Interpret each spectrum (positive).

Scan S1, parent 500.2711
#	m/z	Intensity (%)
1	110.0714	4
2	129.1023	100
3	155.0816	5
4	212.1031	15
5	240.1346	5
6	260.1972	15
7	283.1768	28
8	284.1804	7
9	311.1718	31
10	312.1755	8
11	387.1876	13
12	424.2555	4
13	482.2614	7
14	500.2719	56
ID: Tentative composition C22H38N5O8+. (p = 0.53). Retention 1.8 min.
Peak formulas, by exact mass: 129.1023: C6H13N2O+; 155.0816: C7H11N2O2+; 212.1031: C9H14N3O3+; 240.1346: C11H18N3O3+; 260.1972: C12H26N3O3+; 283.1768: C13H23N4O3+; 311.1718: C14H23N4O4+; 387.1876: C16H27N4O7+; 424.2555: C20H34N5O5+; 482.2614: C22H36N5O7+; 500.2719: C22H38N5O8+ precursor

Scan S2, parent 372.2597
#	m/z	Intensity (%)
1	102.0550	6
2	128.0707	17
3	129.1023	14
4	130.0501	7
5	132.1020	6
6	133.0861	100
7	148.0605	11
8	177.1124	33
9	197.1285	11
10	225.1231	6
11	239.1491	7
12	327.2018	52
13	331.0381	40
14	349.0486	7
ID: Mass differences fit C2H7N to 327.2018. By mass alone: 148.0605 C5H10NO4+, 133.0861 C6H13O3+, 132.1020 C6H14NO2+, 130.0501 C5H8NO3+, 129.1023 C6H13N2O+, 128.0707 C6H10NO2+, 102.0550 C4H8NO2+. Retention 2.0 min.

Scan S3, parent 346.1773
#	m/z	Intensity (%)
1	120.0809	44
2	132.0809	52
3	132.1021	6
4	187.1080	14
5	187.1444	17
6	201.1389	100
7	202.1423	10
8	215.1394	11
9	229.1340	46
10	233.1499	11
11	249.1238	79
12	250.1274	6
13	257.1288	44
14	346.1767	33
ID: Candidate ion formulas, none certain: C18H24N3O4+, score 0.52. Top candidate: [M+H]+ of C18H23N3O4. If C18H24N3O4+: assigned ions: 257.1288 C15H17N2O2+, 249.1238 C13H17N2O3+, 229.1340 C14H17N2O+, 215.1394 C10H19N2O3+, 201.1389 C13H17N2+, 187.1444 C9H19N2O2+, 187.1080 C8H15N2O3+, 132.1021 C6H14NO2+, 132.0809 C9H10N+, 120.0809 C8H10N+. Retention 2.1 min.

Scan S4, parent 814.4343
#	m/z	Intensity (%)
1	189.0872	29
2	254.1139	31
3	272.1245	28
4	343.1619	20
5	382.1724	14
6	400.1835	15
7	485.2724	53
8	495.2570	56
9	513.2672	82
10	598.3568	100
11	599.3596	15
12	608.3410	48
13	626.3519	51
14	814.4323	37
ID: Not annotated. Retention 2.3 min.

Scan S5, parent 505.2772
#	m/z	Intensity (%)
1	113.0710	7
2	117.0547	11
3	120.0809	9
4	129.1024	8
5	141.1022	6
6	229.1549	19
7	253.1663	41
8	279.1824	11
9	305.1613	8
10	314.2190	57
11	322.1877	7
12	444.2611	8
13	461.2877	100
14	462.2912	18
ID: Tentative composition C24H37N6O6+. (p = 0.71). Retention 3.0 min.
Peak formulas, by exact mass: 113.0710: C5H9N2O+; 117.0547: C5H9O3+; 120.0809: C8H10N+; 129.1024: C6H13N2O+; 141.1022: C7H13N2O+; 229.1549: C11H21N2O3+; 253.1663: C12H21N4O2+; 279.1824: C14H23N4O2+; 305.1613: C15H21N4O3+; 314.2190: C14H28N5O3+; 322.1877: C15H24N5O3+; 444.2611: C23H34N5O4+; 461.2877: C23H37N6O4+

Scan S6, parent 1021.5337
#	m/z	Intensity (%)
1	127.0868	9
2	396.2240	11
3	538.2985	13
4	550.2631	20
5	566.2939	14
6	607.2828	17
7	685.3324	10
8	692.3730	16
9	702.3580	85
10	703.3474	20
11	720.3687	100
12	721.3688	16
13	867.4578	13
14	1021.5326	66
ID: By mass alone: 127.0868 C6H11N2O+. Retention 3.1 min.

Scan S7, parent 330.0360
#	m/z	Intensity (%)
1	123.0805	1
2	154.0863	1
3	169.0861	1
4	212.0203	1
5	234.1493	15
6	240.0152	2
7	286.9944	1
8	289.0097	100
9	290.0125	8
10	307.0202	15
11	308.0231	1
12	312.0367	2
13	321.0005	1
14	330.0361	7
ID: Candidate ion formulas, none certain: C15H12N3O2S2+, score 0.09. Retention 3.7 min.

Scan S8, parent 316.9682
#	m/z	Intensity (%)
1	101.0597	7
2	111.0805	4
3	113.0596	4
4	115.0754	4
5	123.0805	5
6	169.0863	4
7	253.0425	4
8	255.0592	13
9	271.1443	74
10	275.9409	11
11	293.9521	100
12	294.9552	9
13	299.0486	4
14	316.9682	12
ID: By mass alone: 101.0597 C5H9O2+. Retention 4.4 min.

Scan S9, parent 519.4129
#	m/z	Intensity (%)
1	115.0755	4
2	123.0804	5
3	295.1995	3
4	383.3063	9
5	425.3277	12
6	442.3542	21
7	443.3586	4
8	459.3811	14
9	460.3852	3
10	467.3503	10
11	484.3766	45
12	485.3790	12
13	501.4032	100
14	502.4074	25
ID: Mass differences fit H2O to 501.4032, H2O + NH3 to 484.3766. Retention 5.2 min.

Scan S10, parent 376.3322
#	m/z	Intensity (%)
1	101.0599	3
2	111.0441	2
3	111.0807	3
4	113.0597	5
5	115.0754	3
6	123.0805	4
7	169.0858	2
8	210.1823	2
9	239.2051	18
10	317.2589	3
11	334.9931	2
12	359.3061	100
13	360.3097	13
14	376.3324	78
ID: Candidate ion formulas, none certain: C23H42N3O+, score 0.88. Top candidate: [M+H]+ of C23H41N3O. If C23H42N3O+: assigned ions: 359.3061 C23H39N2O+, 123.0805 C8H11O+. Mass differences fit NH3 to 359.3061. Retention 5.3 min.

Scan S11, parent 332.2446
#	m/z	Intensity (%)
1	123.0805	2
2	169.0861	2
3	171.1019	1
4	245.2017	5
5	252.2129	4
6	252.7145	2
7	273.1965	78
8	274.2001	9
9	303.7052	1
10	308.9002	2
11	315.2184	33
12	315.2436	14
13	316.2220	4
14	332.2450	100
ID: Tentative composition C18H30N5O+. (p = 0.51). Retention 5.4 min.
Peak formulas, by exact mass: 245.2017: C16H25N2+; 273.1965: C17H25N2O+; 315.2184: C18H27N4O+; 332.2450: C18H30N5O+ precursor

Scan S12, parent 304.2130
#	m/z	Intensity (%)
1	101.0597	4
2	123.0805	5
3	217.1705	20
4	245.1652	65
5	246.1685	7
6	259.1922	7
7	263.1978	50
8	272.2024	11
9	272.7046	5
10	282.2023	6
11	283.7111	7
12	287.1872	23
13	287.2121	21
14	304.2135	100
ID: Mass differences fit NH3 to 287.1872, CH3NO to 259.1922. By mass alone: 101.0597 C5H9O2+. Retention 5.5 min.

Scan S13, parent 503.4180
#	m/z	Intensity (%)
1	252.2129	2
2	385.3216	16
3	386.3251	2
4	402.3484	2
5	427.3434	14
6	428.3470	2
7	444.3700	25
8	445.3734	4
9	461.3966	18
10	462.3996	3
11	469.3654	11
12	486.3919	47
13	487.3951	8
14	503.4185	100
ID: Candidate ion formulas, none certain: C26H55N4O5+, score 0.85. Top candidate: [M+H]+ of C26H54N4O5. If C26H55N4O5+: main product ions: 486.3919 C26H52N3O5+, 461.3966 C25H53N2O5+, 444.3700 C25H50NO5+, 402.3484 C25H44N3O+, 385.3216 C25H41N2O+. Mass differences fit NH3 to 486.3919. Retention 5.5 min.

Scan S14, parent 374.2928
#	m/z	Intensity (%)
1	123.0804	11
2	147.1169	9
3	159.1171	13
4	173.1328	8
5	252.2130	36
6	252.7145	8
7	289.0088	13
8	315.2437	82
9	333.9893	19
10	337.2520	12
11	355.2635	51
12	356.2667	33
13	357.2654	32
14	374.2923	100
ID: Mass differences fit NH3 to 357.2654. By mass alone: 173.1328 C13H17+, 159.1171 C12H15+, 147.1169 C11H15+, 123.0804 C8H11O+. Retention 5.5 min.

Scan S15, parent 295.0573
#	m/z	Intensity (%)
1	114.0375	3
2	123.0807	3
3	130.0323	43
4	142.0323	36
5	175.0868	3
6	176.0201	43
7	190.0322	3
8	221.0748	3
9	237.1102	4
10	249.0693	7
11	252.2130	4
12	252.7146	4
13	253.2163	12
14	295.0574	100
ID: Likely formula C13H14N2O2S2 ([M+H]+, ion C13H15N2O2S2+). (p = 0.85). Retention 5.6 min.
Peak formulas, by exact mass: 114.0375: C5H8NS+; 123.0807: C8H11O+; 130.0323: C5H8NOS+; 142.0323: C6H8NOS+; 175.0868: C10H11N2O+; 176.0201: C6H10NOS2+; 190.0322: C10H8NOS+; 221.0748: C11H13N2OS+; 249.0693: C12H13N2O2S+; 295.0574: C13H15N2O2S2+ precursor
Ranked candidates for C13H14N2O2S2 [M+H]+: CN1C(=O)CSC1C1CSC(c2ccccc2O)=N1 (in silico): 19%; not listed: 81%

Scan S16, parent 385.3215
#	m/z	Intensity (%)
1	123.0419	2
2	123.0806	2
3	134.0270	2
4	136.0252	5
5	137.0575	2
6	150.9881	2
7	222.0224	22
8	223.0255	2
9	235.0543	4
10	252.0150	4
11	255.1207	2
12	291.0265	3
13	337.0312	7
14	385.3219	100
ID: Tentative composition C25H41N2O+. Another ion of the same compound would help confirm this. Retention 5.6 min.

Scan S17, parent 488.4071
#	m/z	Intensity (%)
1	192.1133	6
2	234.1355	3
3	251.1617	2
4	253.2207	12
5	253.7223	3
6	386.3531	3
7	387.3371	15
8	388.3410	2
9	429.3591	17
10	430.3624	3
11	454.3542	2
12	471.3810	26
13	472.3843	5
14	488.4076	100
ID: Candidate ion formulas, none certain: C26H54N3O5+, score 0.47. Mass differences fit NH3 to 471.3810. Retention 5.9 min.

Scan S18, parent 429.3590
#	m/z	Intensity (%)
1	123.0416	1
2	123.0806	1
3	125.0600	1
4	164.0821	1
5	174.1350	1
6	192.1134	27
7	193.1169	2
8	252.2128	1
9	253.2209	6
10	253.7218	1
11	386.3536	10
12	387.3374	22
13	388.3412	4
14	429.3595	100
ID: Candidate ion formulas, none certain: C26H45N4O+, score 0.17. Mass differences fit HNCO to 386.3536. By mass alone: 123.0806 C8H11O+. Retention 6.0 min.

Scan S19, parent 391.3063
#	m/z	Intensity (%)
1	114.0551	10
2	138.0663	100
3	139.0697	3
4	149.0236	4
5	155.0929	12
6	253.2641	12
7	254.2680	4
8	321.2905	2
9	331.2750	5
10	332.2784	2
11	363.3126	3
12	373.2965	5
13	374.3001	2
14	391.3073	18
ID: Candidate ion formulas, none certain: C22H39N4O2+, score 0.77. Top candidate: [M+H]+ of C22H38N4O2. If C22H39N4O2+: main product ions: 373.2965 C22H37N4O+, 331.2750 C21H35N2O+, 253.2641 C16H33N2+, 155.0929 C6H11N4O+, 138.0663 C6H8N3O+, 114.0551 C5H8NO2+. Retention 6.8 min.

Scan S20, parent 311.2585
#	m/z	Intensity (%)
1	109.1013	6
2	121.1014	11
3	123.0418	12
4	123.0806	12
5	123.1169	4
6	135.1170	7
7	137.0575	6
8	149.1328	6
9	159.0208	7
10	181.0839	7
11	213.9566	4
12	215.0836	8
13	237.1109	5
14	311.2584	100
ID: Tentatively the lipid MG 16:1 (C19H36O4, [M+H-H2O]+). (p = 0.54). Retention 6.9 min.
Peak formulas, by exact mass: 109.1013: C8H13+; 121.1014: C9H13+; 123.0806: C8H11O+; 123.1169: C9H15+; 135.1170: C10H15+; 149.1328: C11H17+; 311.2584: C19H35O3+ precursor

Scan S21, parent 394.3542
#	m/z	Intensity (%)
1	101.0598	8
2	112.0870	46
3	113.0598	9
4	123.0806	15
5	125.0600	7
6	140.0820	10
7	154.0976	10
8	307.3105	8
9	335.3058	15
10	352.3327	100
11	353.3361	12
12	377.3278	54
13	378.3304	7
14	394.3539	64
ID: Tentative composition C22H44N5O+. (p = 0.60). Retention 7.0 min.
Peak formulas, by exact mass: 112.0870: C5H10N3+; 123.0806: C8H11O+; 140.0820: C6H10N3O+; 154.0976: C7H12N3O+; 307.3105: C20H39N2+; 335.3058: C21H39N2O+; 352.3327: C21H42N3O+; 377.3278: C22H41N4O+; 394.3539: C22H44N5O+ precursor

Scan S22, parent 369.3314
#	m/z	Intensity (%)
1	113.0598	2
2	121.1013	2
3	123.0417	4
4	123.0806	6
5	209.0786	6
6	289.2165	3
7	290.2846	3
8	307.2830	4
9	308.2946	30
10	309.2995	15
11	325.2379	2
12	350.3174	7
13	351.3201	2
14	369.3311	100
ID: By mass alone: 123.0806 C8H11O+, 121.1013 C9H13+, 113.0598 C6H9O2+. Retention 7.0 min.

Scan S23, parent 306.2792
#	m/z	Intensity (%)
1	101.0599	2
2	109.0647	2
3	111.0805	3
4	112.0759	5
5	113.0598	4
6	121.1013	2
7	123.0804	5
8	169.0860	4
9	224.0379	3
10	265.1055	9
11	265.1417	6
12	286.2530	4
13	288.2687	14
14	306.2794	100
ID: The ion is C20H36NO+. Retention 7.0 min.

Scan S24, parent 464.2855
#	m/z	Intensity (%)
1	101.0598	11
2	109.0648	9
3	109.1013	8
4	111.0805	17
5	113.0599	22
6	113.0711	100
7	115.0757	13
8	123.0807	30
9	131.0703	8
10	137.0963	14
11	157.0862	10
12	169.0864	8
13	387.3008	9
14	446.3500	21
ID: By mass alone: 169.0864 C9H13O3+, 157.0862 C8H13O3+, 137.0963 C9H13O+, 131.0703 C6H11O3+, 123.0807 C8H11O+, 115.0757 C6H11O2+, 113.0711 C5H9N2O+, 113.0599 C6H9O2+, 111.0805 C7H11O+, 109.1013 C8H13+, 109.0648 C7H9O+, 101.0598 C5H9O2+. Retention 7.0 min.

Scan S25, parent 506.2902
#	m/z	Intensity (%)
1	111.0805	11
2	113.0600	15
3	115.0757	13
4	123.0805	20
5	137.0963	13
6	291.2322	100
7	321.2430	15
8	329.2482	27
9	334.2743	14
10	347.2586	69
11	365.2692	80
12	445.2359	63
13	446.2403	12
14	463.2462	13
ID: By mass alone: 137.0963 C9H13O+, 123.0805 C8H11O+, 115.0757 C6H11O2+, 113.0600 C6H9O2+, 111.0805 C7H11O+. Retention 7.0 min.

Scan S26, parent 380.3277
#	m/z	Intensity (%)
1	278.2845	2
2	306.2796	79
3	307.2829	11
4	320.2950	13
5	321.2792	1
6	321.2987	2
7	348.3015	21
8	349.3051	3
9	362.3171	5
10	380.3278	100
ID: Likely formula C22H41N3O2 ([M+H]+, ion C22H42N3O2+). (p = 0.76). Retention 7.2 min.
Peak formulas, by exact mass: 306.2796: C20H36NO+; 320.2950: C21H38NO+; 348.3015: C21H38N3O+; 362.3171: C22H40N3O+; 380.3278: C22H42N3O2+ precursor

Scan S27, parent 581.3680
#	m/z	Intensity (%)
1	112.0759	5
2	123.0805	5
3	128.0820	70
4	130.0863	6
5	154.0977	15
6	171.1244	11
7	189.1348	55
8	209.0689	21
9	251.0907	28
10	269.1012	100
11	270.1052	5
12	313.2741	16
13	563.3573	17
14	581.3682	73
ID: Candidate ion formulas, none certain: C31H50N4NaO5+, score 0.22. Mass differences fit H2O to 563.3573. By mass alone: 171.1244 C7H15N4O+, 154.0977 C7H12N3O+, 130.0863 C6H12NO2+, 128.0820 C5H10N3O+, 112.0759 C6H10NO+. Retention 7.2 min.

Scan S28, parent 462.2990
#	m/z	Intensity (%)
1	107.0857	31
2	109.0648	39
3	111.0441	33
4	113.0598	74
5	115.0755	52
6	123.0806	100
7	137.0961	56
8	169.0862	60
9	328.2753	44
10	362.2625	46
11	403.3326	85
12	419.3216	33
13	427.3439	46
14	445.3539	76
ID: By mass alone: 137.0961 C9H13O+, 123.0806 C8H11O+, 115.0755 C6H11O2+, 113.0598 C6H9O2+, 111.0441 C6H7O2+, 109.0648 C7H9O+, 107.0857 C8H11+. Retention 7.3 min.

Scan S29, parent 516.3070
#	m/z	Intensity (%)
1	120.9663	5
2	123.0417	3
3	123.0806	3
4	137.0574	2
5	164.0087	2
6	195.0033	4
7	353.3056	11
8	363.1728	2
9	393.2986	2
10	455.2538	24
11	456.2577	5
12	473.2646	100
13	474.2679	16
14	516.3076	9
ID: Likely formula C24H48NO7P ([M+Na]+, ion C24H48NNaO7P+). Class: Glycerophospholipids. (p = 0.97). Retention 7.6 min.
Peak formulas, by exact mass: 353.3056: C22H41O3+; 455.2538: C22H41NaO6P+; 473.2646: C22H43NaO7P+; 516.3076: C24H48NNaO7P+ precursor

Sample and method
Species: Pseudomonas sp. GV062
Instrument: Q Exactive
Strain: Pseudomonas sp. GV062
Extract: methanol-water (1:1)
Medium: R2A
Material: culture supernatant
Method: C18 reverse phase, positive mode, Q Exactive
Data set: Populus trees 153 microbial isolates
Tags: Populus tree, Plant-microbiome
